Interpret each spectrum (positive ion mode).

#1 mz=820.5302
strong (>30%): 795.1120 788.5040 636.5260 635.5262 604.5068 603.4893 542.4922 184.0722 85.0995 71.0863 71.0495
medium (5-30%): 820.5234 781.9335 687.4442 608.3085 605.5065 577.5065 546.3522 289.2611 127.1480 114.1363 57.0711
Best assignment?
Losses from the precursor: CH4O to 788.5040. Best ion formula, uncertain: C42H79NO12P+. This scan alone may not settle the call. Confidence 0.67. RT = 897 s

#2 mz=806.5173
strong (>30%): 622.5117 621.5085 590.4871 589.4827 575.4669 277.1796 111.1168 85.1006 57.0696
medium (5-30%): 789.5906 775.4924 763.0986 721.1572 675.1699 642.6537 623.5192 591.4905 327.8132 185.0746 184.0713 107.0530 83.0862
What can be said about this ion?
Small ions: 111.1168 C8H15+, 85.1006 C6H13+, 83.0862 C6H11+, 57.0696 C4H9+. No confident formula. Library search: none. RT = 903 s

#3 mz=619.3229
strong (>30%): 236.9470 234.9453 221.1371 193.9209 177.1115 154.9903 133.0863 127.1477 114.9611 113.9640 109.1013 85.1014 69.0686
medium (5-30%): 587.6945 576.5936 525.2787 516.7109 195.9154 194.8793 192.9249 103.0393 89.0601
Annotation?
Small ions: 133.0863 C6H13O3+, 127.1477 C9H19+, 109.1013 C8H13+, 103.0393 C4H7O3+, 85.1014 C6H13+. No confident formula. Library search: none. RT = 919 s

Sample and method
Sample origin: Tunicata
Acquired on: 6545 Q-TOF LC/MS
Preparation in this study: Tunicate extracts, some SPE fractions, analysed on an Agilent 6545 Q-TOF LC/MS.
Method: Agilent 6545 Q-TOF LC/MS
Material: tunicate
Study: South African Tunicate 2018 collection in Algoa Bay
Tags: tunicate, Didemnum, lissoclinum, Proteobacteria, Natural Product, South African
